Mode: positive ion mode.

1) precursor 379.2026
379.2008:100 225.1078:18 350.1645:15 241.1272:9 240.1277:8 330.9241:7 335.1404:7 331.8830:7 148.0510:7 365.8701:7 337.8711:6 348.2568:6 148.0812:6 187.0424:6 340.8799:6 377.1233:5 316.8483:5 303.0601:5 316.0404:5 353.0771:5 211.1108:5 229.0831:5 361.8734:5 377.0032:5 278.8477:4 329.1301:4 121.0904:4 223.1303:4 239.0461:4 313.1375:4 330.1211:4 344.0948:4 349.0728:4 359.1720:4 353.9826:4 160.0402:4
Best ion formula, uncertain: C23H27N2O3+. A better scan would help confirm this. Eluted at 5.7 min.

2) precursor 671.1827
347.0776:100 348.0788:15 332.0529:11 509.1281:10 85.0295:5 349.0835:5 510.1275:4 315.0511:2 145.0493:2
Ion C29H35O18+, likely [M+H]+ of C29H34O18; structure open. Estimated probability 0.98. Eluted at 2.2 min.
Candidates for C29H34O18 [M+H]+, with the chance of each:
  COc1cc(-c2oc3cc(O)c(OC)c(O)c3c(=O)c2OC2OC(COC3OC(CO)C(O)C(O)C3O)C(O)C(O)C2O)ccc1O, p=8%
  Limocitrin 3-O-sophoroside, COc1cc(-c2oc3c(OC)c(O)cc(O)c3c(=O)c2OC2OC(CO)C(O)C(O)C2OC2OC(CO)C(O)C(O)C2O)ccc1O, p=3%
  COc1cc(-c2oc3c(OC)c(O)cc(O)c3c(=O)c2OC2OC(COC3OC(CO)C(O)C(O)C3O)C(O)C(O)C2O)ccc1O (in silico), p=3%
  none of these, p=86%
Fragment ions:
  85.0295 = C4H5O2+
  347.0776 = C17H15O8+
  509.1281 = C23H25O13+ (loss of C6H10O5)

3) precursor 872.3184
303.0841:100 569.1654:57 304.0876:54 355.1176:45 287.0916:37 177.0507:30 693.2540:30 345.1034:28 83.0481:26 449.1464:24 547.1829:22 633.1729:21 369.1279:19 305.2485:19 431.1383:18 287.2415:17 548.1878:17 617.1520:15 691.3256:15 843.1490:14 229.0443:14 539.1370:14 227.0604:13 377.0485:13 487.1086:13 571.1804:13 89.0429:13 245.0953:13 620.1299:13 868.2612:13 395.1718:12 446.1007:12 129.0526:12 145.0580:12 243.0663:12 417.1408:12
Best ion formula, uncertain: C39H54NO21+. Another ion of the same compound would help confirm this. Estimated probability 0.83. Eluted at 3.5 min.
Fragment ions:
  83.0481 = C5H7O+
  243.0663 = C14H11O4+
  245.0953 = C18H13O+
  287.0916 = C16H15O5+
  303.0841 = C16H15O6+
  304.0876 = C8H18NO11+
  305.2485 = C20H33O2+
  345.1034 = C11H21O12+
  355.1176 = C20H19O6+
  369.1279 = C28H17O+
  377.0485 = C17H13O10+
  395.1718 = C20H27O8+
  417.1408 = C18H25O11+
  431.1383 = C15H27O14+
  487.1086 = C20H23O14+
  539.1370 = C24H27O14+
  571.1804 = C29H31O12+
  617.1520 = C22H33O20+
  620.1299 = C20H30NO21+
  693.2540 = C37H41O13+ (loss of C2H13NO8)

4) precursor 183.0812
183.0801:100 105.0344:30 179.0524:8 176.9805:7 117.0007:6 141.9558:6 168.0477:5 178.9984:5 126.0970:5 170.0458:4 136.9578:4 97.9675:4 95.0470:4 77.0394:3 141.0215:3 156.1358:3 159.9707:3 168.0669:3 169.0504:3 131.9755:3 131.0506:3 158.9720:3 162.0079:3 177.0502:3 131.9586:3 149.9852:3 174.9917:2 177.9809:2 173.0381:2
[M+H]+ of C13H10O; best candidate, uncertain: Benzophenone, O=C(c1ccccc1)c1ccccc1. Eluted at 5.6 min.

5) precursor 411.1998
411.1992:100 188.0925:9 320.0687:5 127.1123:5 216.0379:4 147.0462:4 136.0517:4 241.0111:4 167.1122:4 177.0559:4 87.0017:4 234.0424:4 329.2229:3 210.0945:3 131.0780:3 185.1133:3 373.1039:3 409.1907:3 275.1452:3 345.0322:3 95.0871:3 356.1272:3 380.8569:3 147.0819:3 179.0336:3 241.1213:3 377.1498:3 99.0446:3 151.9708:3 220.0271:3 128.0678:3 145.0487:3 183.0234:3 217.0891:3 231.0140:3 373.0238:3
Best ion formula, uncertain: C19H32NaO8+. Another ion of the same compound would help confirm this. Eluted at 2.3 min.

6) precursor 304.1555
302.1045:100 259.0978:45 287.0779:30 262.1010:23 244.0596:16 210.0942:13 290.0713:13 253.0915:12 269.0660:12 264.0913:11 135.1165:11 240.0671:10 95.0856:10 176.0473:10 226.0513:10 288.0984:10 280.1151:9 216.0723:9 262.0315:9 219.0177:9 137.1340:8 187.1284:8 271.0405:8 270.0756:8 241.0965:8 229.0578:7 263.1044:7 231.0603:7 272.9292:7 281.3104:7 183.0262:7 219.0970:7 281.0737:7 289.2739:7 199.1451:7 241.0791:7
Best ion formula, uncertain: C17H22NO4+. A better scan would help confirm this. Some main peaks are unassigned, so the spectrum may be mixed. Eluted at 4.3 min.

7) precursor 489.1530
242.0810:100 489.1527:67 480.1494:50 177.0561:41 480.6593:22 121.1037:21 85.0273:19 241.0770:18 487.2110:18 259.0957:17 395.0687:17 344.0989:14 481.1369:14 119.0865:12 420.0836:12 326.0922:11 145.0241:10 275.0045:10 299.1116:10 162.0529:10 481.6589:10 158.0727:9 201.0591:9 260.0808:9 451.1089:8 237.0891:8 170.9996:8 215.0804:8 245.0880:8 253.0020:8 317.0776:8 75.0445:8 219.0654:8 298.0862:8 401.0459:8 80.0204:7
By mass alone: 119.0865 C9H11+, 75.0445 C3H7O2+. Eluted at 3.5 min.

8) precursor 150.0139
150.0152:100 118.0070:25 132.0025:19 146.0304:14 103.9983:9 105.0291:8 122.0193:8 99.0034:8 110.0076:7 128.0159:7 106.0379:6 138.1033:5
Neutral losses: H2O to 132.0025, CO to 122.0193. Eluted at 4.4 min.

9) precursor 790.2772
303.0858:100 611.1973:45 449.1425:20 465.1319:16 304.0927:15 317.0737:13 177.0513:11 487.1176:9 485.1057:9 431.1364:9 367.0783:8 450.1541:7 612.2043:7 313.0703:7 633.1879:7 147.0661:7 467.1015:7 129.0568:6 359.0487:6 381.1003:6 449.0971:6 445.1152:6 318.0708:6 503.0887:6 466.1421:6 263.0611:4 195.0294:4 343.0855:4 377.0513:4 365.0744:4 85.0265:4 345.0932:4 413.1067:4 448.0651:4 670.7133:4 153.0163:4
[M+NH4]+ of C34H44O20; a weak lead is alpha-Glucosyl Hesperidin, COc1ccc(C2CC(=O)c3c(O)cc(OC4OC(COC5OC(C)C(O)C(O)C5O)C(OC5OC(CO)C(O)C(O)C5O)C(O)C4O)cc3O2)cc1O or something close to it. Estimated probability 0.50. Eluted at 2.2 min.
Candidates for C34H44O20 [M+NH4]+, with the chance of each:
  alpha-Glucosyl Hesperidin, COc1ccc(C2CC(=O)c3c(O)cc(OC4OC(COC5OC(C)C(O)C(O)C5O)C(OC5OC(CO)C(O)C(O)C5O)C(O)C4O)cc3O2)cc1O, p=50%
  COc1cc(C2CC(=O)c3c(O)cc(OC4OC(CO)C(O)C(O)C4O)cc3O2)ccc1OC1OC(COC2OC(C)C(O)C(O)C2O)C(O)C(O)C1O, p=19%
  COc1ccc(C2CC(=O)c3c(O)cc(OC4OC(COC5OC(C)C(O)C(O)C5O)C(O)C(O)C4OC4OC(CO)C(O)C(O)C4O)cc3O2)cc1O, p=6%
  none of these, p=25%
Fragment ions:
  147.0661 = C6H11O4+
  195.0294 = C9H7O5+
  263.0611 = C6H15O11+
  303.0858 = C16H15O6+
  313.0703 = C17H13O6+
  317.0737 = C9H17O12+
  343.0855 = C11H19O12+
  345.0932 = C25H13O2+
  377.0513 = C17H13O10+
  413.1067 = C18H21O11+
  449.1425 = C22H25O10+
  466.1421 = C14H28NO16+
  467.1015 = C17H23O15+
  503.0887 = C16H23O18+
  611.1973 = C28H35O15+ (loss of C6H13NO5)
  633.1879 = C23H37O20+ (loss of C11H11N)

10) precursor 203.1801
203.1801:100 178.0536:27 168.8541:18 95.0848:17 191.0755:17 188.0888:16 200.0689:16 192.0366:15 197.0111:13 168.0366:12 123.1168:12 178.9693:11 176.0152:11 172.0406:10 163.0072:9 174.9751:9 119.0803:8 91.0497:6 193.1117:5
The ion is C15H23+. A better scan would help confirm this. Some main peaks are unassigned, so the spectrum may be mixed. Eluted at 5.0 min.

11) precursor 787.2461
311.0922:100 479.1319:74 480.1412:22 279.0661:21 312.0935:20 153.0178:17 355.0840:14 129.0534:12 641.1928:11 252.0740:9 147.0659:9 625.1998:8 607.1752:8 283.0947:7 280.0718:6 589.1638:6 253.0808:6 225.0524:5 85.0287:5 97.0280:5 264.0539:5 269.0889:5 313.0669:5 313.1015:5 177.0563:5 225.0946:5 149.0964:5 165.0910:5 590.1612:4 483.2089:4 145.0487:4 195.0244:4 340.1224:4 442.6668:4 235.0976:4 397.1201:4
Best ion formula, uncertain: C38H43O18+. Estimated probability 0.53. Eluted at 3.5 min.
Fragment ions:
  85.0287 = C4H5O2+
  97.0280 = C5H5O2+
  129.0534 = C6H9O3+
  145.0487 = C6H9O4+
  147.0659 = C6H11O4+
  149.0964 = C10H13O+
  153.0178 = C7H5O4+
  165.0910 = C10H13O2+
  177.0563 = C10H9O3+
  235.0976 = C13H15O4+
  269.0889 = C9H17O9+
  279.0661 = C17H11O4+
  283.0947 = C17H15O4+
  311.0922 = C18H15O5+
  313.1015 = C25H13+
  355.0840 = C19H15O7+
  479.1319 = C26H23O9+
  641.1928 = C32H33O14+ (loss of C6H10O4)

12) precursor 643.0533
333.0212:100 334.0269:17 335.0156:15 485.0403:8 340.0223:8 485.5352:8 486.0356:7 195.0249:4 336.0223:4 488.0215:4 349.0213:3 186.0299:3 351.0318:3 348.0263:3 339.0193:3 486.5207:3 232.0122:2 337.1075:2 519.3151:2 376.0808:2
[2M+Na]+ of C14H9ClF2N2O2, probably Diflubenzuron, O=C(NC(=O)c1c(F)cccc1F)Nc1ccc(Cl)cc1. Another ion of the same compound would help confirm this. Estimated probability 0.86. Eluted at 6.2 min.

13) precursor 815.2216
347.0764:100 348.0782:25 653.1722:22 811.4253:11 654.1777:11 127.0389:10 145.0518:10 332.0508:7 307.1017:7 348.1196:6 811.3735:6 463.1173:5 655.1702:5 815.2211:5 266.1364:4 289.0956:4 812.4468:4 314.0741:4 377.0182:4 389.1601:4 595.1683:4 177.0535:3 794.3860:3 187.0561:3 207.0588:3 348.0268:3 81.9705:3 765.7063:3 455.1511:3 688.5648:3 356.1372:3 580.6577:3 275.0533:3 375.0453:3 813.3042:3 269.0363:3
Ion C35H43O22+, likely [M+H]+ of C35H42O22; structure open. Estimated probability 0.88. Eluted at 2.5 min.
Candidates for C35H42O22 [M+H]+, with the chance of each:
  COc1cc(-c2oc3c(OC)c(O)cc(O)c3c(=O)c2OC2OC(COC(=O)CC(C)(O)CC(=O)OC3OC(CO)C(O)C(O)C3O)C(O)C(O)C2O)ccc1O, p=16%
  none of these, p=84%
Fragment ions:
  127.0389 = C6H7O3+
  307.1017 = C12H19O9+
  347.0764 = C17H15O8+
  653.1722 = C29H33O17+ (loss of C6H10O5)
  815.2211 = C35H43O22+ precursor

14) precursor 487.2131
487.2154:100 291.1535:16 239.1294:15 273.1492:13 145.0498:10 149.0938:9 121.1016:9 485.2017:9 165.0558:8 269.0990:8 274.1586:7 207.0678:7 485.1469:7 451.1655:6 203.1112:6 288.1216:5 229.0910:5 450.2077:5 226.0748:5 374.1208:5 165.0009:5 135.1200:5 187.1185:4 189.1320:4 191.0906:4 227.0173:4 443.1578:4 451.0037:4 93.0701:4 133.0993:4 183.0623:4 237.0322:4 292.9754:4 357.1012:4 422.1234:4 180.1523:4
By mass alone: 121.1016 C9H13+, 93.0701 C7H9+. Eluted at 2.3 min.

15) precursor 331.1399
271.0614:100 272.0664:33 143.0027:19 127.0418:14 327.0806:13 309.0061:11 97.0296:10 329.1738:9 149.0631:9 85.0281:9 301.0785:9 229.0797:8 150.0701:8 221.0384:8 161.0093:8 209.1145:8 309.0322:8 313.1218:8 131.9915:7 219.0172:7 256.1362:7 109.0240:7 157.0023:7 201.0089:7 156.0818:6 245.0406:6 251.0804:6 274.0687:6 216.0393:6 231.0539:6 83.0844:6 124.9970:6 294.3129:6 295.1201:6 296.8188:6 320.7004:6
By mass alone: 156.0818 C11H10N+, 97.0296 C5H5O2+, 83.0844 C6H11+. Eluted at 2.7 min.

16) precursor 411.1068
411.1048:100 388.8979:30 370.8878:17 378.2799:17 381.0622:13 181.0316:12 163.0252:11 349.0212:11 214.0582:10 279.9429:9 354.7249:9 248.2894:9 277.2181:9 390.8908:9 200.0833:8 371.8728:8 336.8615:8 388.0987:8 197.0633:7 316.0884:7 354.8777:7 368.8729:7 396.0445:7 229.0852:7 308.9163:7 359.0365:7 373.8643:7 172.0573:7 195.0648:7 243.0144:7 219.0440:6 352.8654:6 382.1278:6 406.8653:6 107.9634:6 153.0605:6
Best ion formula, uncertain: C20H20NaO8+. Another ion of the same compound would help confirm this. Eluted at 5.3 min.

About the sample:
Species: Citrus sinensis
MS platform: maXis 4G
Preparation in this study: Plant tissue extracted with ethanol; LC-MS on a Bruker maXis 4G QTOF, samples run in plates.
Material: Leaf
Strain: Parson Brown
Genotype: rootstock: Sour Orange
Hlb disease rating: 4.5
Health: Sick
Project: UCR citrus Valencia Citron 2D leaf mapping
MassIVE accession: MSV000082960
